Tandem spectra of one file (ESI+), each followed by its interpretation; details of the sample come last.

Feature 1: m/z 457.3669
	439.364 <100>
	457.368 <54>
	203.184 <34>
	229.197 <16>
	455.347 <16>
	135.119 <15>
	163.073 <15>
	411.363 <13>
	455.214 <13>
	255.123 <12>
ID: The ion is C30H49O3+. This scan alone may not settle the call. Some main peaks are unassigned, so the spectrum may be mixed. Retention time: 647 s.

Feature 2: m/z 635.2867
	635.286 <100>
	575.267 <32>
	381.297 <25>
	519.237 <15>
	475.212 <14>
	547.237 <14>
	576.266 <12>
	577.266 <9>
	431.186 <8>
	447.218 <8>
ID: Ion C37H39N4O6+, likely [M+H]+ of C37H38N4O6; structure open. This scan alone may not settle the call. Estimated probability 0.86. Retention time: 618 s.
Annotated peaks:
635.286 precursor
547.237 C35H33NO5+•
519.237 C29H33N3O6+•

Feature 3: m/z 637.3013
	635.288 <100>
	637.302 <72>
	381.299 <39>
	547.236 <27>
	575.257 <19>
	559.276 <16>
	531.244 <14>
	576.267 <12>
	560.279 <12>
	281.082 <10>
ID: Ion formula probably C37H41N4O6+. This scan alone may not settle the call. Retention time: 614 s.

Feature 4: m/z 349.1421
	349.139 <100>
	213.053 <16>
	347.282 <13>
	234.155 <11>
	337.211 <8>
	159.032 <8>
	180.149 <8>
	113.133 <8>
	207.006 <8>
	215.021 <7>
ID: Ion formula probably C20H22NaO4+. This scan alone may not settle the call. Retention time: 627 s.

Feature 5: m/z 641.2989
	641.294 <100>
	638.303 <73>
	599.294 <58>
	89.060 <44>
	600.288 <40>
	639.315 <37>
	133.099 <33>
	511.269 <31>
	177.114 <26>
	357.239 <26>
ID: Fragments with one fitting formula: 89.060 C4H9O2+. No confident formula. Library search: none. Retention time: 625 s.

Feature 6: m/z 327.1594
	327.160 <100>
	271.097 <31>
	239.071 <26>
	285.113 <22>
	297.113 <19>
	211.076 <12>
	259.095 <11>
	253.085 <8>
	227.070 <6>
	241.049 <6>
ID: Ion C20H23O4+, likely [M+H]+ of C20H22O4; structure open. Retention time: 631 s.

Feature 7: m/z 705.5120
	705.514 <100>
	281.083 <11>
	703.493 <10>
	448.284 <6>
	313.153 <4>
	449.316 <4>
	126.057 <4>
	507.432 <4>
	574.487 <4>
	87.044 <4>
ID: Fragments with one fitting formula: 87.044 C4H7O2+. No confident formula. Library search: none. Retention time: 624 s.

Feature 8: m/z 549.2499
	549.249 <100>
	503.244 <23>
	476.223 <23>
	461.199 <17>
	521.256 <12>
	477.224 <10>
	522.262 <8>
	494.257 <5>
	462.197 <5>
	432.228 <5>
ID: Ion formula probably C33H33N4O4+. Estimated probability 0.60. Retention time: 601 s.
Annotated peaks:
549.249 precursor
521.256 C32H33N4O3+ (loss of CO)
503.244 C32H31N4O2+ (loss of CH2O2)
476.223 C32H30NO3+ (loss of CH3N3O)

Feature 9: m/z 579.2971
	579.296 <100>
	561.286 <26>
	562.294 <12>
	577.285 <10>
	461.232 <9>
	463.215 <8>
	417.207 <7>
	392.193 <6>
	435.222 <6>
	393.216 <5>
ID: Ion formula probably C35H39N4O4+. Likely class: Tetrapyrroles and derivatives. Estimated probability 0.58. Retention time: 633 s.
Annotated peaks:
579.296 precursor
562.294 C35H38N4O3+•
561.286 C35H37N4O3+ (loss of H2O)
463.215 C34H27N2+
461.232 C30H29N4O+
393.216 C24H29N2O3+

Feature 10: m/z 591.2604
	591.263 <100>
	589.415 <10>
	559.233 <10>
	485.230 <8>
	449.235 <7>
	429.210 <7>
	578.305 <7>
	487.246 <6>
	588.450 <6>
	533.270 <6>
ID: Ion formula probably C35H35N4O5+. This scan alone may not settle the call. Retention time: 630 s.

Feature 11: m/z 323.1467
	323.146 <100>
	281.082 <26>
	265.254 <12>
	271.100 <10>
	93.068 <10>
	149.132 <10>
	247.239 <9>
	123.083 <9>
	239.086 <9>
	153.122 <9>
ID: Ion formula probably C15H24NaO6+. The call may need more than this one scan. Retention time: 610 s.

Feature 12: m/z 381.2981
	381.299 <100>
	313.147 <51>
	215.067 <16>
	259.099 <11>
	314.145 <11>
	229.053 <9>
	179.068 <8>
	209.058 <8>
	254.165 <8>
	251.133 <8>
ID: Ion formula probably C21H42NaO4+. Another ion of the same compound would help confirm this. Retention time: 614 s.

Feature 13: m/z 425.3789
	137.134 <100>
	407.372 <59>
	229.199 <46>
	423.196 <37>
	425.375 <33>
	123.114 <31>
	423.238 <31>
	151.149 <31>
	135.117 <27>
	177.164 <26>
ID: The ion is C30H49O+. Retention time: 608 s.

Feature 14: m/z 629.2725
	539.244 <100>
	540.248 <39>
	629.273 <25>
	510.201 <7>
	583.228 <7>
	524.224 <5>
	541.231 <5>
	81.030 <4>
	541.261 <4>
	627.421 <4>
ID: Ion formula probably C36H38N4NaO5+. Estimated probability 0.77. Retention time: 610 s.
Annotated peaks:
629.273 precursor
541.261 C35H33N4O2+ (loss of CH5NaO3)

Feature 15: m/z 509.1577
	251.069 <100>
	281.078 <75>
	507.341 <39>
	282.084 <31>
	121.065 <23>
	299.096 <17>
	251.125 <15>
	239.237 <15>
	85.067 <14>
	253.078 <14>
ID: Fragments with one fitting formula: 121.065 C8H9O+. No confident formula. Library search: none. Retention time: 639 s.

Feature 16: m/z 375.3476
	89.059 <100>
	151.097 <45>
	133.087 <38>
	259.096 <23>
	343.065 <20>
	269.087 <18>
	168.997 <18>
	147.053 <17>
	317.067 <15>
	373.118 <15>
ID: Ion C22H47O4+, likely [M+H]+ of C22H46O4; structure open. Some main peaks are unassigned, so the spectrum may be mixed. Retention time: 636 s.

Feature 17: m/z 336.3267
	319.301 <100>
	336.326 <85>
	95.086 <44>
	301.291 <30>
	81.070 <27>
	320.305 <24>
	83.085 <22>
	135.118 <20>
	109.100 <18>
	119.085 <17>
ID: The ion is C22H42NO+. Retention time: 635 s.

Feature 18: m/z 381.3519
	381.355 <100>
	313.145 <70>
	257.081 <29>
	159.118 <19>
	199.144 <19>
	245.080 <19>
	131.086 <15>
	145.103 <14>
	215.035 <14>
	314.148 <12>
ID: Fragments with one fitting formula: 131.086 C10H11+. No confident formula. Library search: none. Retention time: 648 s.

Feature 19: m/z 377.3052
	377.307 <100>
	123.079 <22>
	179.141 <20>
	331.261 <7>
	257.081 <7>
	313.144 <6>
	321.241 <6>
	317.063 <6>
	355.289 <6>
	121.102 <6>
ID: Ion formula probably C24H41O3+. Retention time: 607 s.

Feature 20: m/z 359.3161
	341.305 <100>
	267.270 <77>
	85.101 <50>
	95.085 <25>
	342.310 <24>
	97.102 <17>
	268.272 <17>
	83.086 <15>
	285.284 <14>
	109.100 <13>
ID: The ion is C21H43O4+. This scan alone may not settle the call. Estimated probability 0.97. Retention time: 617 s.
Annotated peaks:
341.305 C21H41O3+ (loss of H2O)
109.100 C8H13+
97.102 C7H13+
95.085 C7H11+
85.101 C6H13+
83.086 C6H11+

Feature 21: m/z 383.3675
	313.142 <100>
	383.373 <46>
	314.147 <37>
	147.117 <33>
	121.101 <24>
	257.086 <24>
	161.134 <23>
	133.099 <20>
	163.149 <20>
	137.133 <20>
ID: Fragments with one fitting formula: 147.117 C11H15+, 137.133 C10H17+, 121.101 C9H13+. No confident formula. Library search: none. Retention time: 638 s.

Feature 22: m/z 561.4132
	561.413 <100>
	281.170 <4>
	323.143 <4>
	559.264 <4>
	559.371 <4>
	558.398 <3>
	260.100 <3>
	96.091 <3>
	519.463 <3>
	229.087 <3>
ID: The ion is C32H58NaO6+. Another ion of the same compound would help confirm this. Retention time: 648 s.

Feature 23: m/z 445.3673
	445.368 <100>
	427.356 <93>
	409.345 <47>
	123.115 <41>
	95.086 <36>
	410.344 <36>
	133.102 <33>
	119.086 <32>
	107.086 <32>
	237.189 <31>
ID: Ion formula probably C29H49O3+. Retention time: 624 s.

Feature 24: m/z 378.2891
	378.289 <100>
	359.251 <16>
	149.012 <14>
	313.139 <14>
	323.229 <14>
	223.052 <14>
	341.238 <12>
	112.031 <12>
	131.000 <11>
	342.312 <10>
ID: Mass differences fit HCl to 342.312. No confident formula. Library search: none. Retention time: 617 s.

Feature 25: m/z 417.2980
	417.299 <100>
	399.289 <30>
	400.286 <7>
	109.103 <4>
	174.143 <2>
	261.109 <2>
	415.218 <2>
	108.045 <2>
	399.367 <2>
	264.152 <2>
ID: Ion formula probably C24H42NaO4+. This scan alone may not settle the call. Retention time: 604 s.

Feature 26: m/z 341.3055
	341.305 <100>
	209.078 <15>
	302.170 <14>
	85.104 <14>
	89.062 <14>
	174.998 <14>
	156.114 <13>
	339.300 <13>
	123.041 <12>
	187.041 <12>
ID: Ion formula probably C21H41O3+. This scan alone may not settle the call. Retention time: 615 s.

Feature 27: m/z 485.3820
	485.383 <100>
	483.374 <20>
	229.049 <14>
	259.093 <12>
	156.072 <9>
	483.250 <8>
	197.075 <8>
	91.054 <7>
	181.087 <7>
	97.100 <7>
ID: Ion formula probably C26H54NaO6+. Another ion of the same compound would help confirm this. Retention time: 635 s.

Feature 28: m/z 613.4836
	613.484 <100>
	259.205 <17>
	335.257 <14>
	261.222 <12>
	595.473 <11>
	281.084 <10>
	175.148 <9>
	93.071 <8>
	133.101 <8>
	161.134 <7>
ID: Ion formula probably C39H65O5+. Retention time: 620 s.

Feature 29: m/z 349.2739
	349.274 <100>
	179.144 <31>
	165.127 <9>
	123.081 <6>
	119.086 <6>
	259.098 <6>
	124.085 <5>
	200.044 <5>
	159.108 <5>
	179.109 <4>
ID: Ion formula probably C22H37O3+. Retention time: 615 s.

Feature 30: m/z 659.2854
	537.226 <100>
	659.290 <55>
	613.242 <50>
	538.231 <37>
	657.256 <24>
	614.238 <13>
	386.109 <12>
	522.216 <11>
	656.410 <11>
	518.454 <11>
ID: Mass differences fit C2H6O to 613.242. Tentative formulas, best first: C30H47N2O12S+ (score 0.15, explains 70%). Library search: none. Retention time: 611 s.

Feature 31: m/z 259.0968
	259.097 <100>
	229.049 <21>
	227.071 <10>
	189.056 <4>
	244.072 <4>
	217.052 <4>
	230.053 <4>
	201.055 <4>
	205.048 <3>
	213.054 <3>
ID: The ion is C15H15O4+. This scan alone may not settle the call. Retention time: 599 s.

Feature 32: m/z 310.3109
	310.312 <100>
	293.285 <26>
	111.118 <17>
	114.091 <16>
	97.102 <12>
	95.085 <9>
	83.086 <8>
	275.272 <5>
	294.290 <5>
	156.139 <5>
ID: The ion is C20H40NO+. Retention time: 619 s.

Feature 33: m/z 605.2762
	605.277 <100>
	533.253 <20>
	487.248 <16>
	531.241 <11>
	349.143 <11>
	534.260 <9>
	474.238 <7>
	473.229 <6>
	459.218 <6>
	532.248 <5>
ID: Ion formula probably C36H37N4O5+. Another ion of the same compound would help confirm this. Estimated probability 0.77. Retention time: 598 s.
Annotated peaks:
605.277 precursor
533.253 C33H33N4O3+ (loss of C3H4O2)
532.248 C35H34NO4+ (loss of CH3N3O)
474.238 C28H32N3O4+
459.218 C30H27N4O+
349.143 C22H21O4+

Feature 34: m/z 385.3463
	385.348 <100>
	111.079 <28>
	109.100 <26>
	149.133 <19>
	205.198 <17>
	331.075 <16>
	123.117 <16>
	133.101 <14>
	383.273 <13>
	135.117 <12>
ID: Ion formula probably C27H45O+. Retention time: 628 s.

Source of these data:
Organism: Citrus sinensis
MS platform: maXis 4G
Preparation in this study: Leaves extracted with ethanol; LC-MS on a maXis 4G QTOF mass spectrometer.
Material: leaf
Extract: ethanol
Method: maXis 4G LC-MS
Title: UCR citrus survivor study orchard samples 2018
